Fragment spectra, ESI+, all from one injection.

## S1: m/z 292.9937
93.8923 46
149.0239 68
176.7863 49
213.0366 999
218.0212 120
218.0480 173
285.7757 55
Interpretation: C7H10NaO9S+; most likely C7H10O9S as [M+Na]+. No structure assigned. This ion alone may not settle the call. Confidence 0.87. It comes off at 1.1 min.
Annotated peaks: 213.0366: C7H10NaO6+

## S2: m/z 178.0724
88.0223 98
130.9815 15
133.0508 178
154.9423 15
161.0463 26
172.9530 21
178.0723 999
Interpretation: C7H8N5O+; most likely C7H7N5O as [M+H]+. No structure assigned. Confidence 0.90. It comes off at 1.0 min.
Annotated peaks: 133.0508: C6H5N4+ | 161.0463: C7H5N4O+ | 178.0723: C7H8N5O+ precursor
Structure candidates, most likely first: 2-Amino-4-hydroxypteridine, Cc1cnc2[nH]c(=N)nc(O)c2n1 as [M+H]+ (7%) | 2-Amino-4-hydroxy-6-(hydroxymethyl)-7,8-dihydropteridine, Nc1nc(=O)c2c([nH]1)NCC(CO)=N2 as [M+H-H2O]+ (6%) | not listed (87%)

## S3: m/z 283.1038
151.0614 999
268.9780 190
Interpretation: C11H15N4O5+; most likely C11H14N4O5 as [M+H]+. No structure assigned. Confidence 0.72. It comes off at 1.2 min.
Annotated peaks: 151.0614: C6H7N4O+

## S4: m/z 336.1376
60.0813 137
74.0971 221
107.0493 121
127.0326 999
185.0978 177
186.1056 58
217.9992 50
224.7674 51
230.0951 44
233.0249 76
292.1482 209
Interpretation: Tentative composition C16H22N3O3S+. Confidence 0.51. It comes off at 1.1 min.
Annotated peaks: 60.0813: C3H10N+ | 74.0971: C4H12N+ | 107.0493: C7H7O+ | 127.0326: C5H7N2S+ | 186.1056: C8H16N3S+ | 292.1482: C15H22N3OS+
Structure candidates for C16H21N3O3S [M+H]+, most likely first: C[N+](C)(C)C(Cc1cnc(SCc2ccc(O)cc2)[nH]1)C(=O)[O-] (in silico) (15%) | not listed (85%)

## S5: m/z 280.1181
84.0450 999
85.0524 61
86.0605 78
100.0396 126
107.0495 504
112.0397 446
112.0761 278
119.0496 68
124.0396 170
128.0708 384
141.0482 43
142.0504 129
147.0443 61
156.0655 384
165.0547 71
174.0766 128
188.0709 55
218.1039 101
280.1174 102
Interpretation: C14H18NO5+; most likely C14H17NO5 as [M+H]+. No structure assigned. Confidence 0.76. It comes off at 1.5 min.
Annotated peaks: 84.0450: C4H6NO+ | 86.0605: C4H8NO+ | 100.0396: C4H6NO2+ | 107.0495: C7H7O+ | 112.0397: C5H6NO2+ | 112.0761: C6H10NO+ | 119.0496: C8H7O+ | 124.0396: C6H6NO2+ | 128.0708: C6H10NO2+ | 142.0504: C6H8NO3+ | 147.0443: C9H7O2+ | 156.0655: C7H10NO3+ | 165.0547: C9H9O3+ | 174.0766: C7H12NO4+ | 188.0709: C11H10NO2+ | 280.1174: C14H18NO5+ precursor
Structure candidates for C14H17NO5 [M+H]+, most likely first: COC1CC(=NO)C2OC(c3ccccc3)OCC2O1 (49%) | not listed (51%)

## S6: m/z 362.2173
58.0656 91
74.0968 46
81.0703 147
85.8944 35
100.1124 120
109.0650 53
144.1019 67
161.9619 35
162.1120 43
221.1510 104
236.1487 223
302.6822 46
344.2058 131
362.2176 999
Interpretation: Low-mass fragments fit 144.1019 C7H14NO2+, 109.0650 C7H9O+, 100.1124 C6H14N+, 81.0703 C6H9+, 74.0968 C4H12N+, 58.0656 C3H8N+. No confident formula. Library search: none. It comes off at 1.6 min.

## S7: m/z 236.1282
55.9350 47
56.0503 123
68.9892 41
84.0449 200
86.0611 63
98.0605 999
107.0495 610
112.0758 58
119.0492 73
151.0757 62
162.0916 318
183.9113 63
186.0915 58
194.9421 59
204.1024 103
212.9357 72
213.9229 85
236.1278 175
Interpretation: Tentative composition C13H18NO3+. Confidence 0.89. It comes off at 1.7 min.
Annotated peaks: 56.0503: C3H6N+ | 84.0449: C4H6NO+ | 86.0611: C4H8NO+ | 98.0605: C5H8NO+ | 107.0495: C7H7O+ | 112.0758: C6H10NO+ | 119.0492: C8H7O+ | 151.0757: C9H11O2+ | 162.0916: C10H12NO+ | 186.0915: C12H12NO+ | 204.1024: C12H14NO2+ | 236.1278: C13H18NO3+ precursor

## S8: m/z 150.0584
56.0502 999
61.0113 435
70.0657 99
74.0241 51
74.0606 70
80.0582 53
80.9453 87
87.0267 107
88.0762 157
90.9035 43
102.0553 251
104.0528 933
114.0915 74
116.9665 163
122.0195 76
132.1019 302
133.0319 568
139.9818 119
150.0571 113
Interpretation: [M+H]+ of C5H11NO2S, probably Methionine, CSCCC(N)C(=O)O. Likely class: Carboxylic acids and derivatives. Confidence 0.89. It comes off at 1.1 min.
Annotated peaks: 56.0502: C3H6N+ | 61.0113: C2H5S+ | 70.0657: C4H8N+ | 74.0241: C2H4NO2+ | 74.0606: C3H8NO+ | 87.0267: C4H7S+ | 88.0762: C4H10NO+ | 102.0553: C4H8NO2+ | 104.0528: C4H10NS+ | 133.0319: C5H9O2S+ | 150.0571: C5H12NO2S+ precursor
Structure candidates for C5H11NO2S [M+H]+, most likely first: Methionine, CSCCC(N)C(=O)O (89%) | not listed (11%)

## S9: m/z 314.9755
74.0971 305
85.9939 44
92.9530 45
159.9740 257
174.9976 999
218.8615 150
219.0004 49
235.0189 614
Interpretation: Losses from the precursor: SO3 to 235.0189. Low-mass fragments fit 74.0971 C4H12N+. No confident formula. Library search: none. It comes off at 1.1 min.

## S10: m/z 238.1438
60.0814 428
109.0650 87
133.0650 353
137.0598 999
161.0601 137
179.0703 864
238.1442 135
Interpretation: C13H20NO3+; most likely C13H20NO3 as [M]+. No structure assigned. Confidence 0.84. It comes off at 2.0 min.
Annotated peaks: 60.0814: C3H10N+ | 109.0650: C7H9O+ | 133.0650: C9H9O+ | 137.0598: C8H9O2+ | 161.0601: C10H9O2+ | 179.0703: C10H11O3+ | 238.1442: C13H20NO3+ precursor
Structure candidates for C13H20NO3 [M]+, most likely first: COC(=O)C(Cc1ccc(O)cc1)[N+](C)(C)C (in silico) (22%) | not listed (78%)

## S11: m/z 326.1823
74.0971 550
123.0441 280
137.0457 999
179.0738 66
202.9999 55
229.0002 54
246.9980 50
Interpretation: Low-mass fragments fit 137.0457 C5H5N4O+, 123.0441 C7H7O2+, 74.0971 C4H12N+. No confident formula. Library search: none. It comes off at 1.4 min.

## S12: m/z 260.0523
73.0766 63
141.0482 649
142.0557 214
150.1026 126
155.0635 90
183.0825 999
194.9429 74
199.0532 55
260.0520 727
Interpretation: Formula candidates: C9H14N3O2S2+ 0.60. Top candidate: [M+H]+ of C9H13N3O2S2. Under C9H14N3O2S2+: fragments: 199.0532 C8H11N2O2S+, 155.0635 C7H11N2S+, 150.1026 C8H12N3+, 141.0482 C6H9N2S+, 73.0766 C3H9N2+. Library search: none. It comes off at 1.6 min.

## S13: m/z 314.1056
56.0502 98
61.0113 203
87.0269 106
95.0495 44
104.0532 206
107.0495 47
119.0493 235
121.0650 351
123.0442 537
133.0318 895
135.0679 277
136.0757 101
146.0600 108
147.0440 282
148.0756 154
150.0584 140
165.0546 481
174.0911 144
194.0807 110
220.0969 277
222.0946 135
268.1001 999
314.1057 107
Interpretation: [M+H]+ of C14H19NO5S, probably CSCCC(NC(Cc1ccc(O)cc1)C(=O)O)C(=O)O. Likely class: Carboxylic acids and derivatives. Confidence 0.70. It comes off at 1.7 min.
Annotated peaks: 56.0502: C3H6N+ | 61.0113: C2H5S+ | 87.0269: C4H7S+ | 95.0495: C6H7O+ (piece *c1ccc(O)cc1) | 104.0532: C4H10NS+ | 107.0495: C7H7O+ hydroxybenzyl | 119.0493: C8H7O+ | 121.0650: C8H9O+ | 123.0442: C7H7O2+ | 133.0318: C5H9O2S+ (piece *C(CCSC)C(=O)O) | 135.0679: C8H9NO+• | 136.0757: C8H10NO+ tyrosine immonium | 146.0600: C9H8NO+ | 147.0440: C9H7O2+ | 148.0756: C9H10NO+ | 150.0584: C5H12NO2S+ (piece *NC(CCSC)C(=O)O) | 165.0546: C9H9O3+ (piece *C(Cc1ccc(O)cc1)C(=O)O) | 174.0911: C11H12NO+ | 194.0807: C10H12NO3+ | 220.0969: C12H14NO3+ | 222.0946: C12H16NOS+ | 268.1001: C13H18NO3S+ | 314.1057: C14H20NO5S+ precursor
Structure candidates for C14H19NO5S [M+H]+, most likely first: CSCCC(NC(Cc1ccc(O)cc1)C(=O)O)C(=O)O (70%) | not listed (30%)

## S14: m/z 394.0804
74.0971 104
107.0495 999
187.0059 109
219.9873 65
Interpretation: Low-mass fragments fit 107.0495 C7H7O+, 74.0971 C4H12N+. No confident formula. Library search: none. It comes off at 1.7 min.

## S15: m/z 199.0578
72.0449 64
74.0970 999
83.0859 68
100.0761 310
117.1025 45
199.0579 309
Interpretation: No confident formula. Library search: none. It comes off at 1.1 min.

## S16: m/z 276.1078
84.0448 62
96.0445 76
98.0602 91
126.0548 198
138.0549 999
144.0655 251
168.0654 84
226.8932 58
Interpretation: [M+H-H2O]+ of C11H19NO8, probably N-Acetylmuramic Acid, CC(=O)NC1C(O)OC(CO)C(O)C1OC(C)C(=O)O. Likely class: Organooxygen compounds. Confidence 0.77. It comes off at 1.2 min.
Annotated peaks: 84.0448: C4H6NO+ | 96.0445: C5H6NO+ | 98.0602: C5H8NO+ | 126.0548: C6H8NO2+ | 138.0549: C7H8NO2+ | 144.0655: C6H10NO3+ | 168.0654: C8H10NO3+
Structure candidates, most likely first: N-Acetylmuramic Acid, CC(=O)NC1C(O)OC(CO)C(O)C1OC(C)C(=O)O as [M+H-H2O]+ (77%) | CC(O)=NC1C2OCC(O2)C(O)C1OC(C)C(=O)O as [M+H]+ (13%) | not listed (10%)

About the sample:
Source given for the study: environmental samples
Mass spectrometer: Q Exactive HF
Preparation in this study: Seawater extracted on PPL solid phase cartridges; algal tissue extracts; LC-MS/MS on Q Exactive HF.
This injection: material: algal tissue extract; setting: kelp forest site 1
Study: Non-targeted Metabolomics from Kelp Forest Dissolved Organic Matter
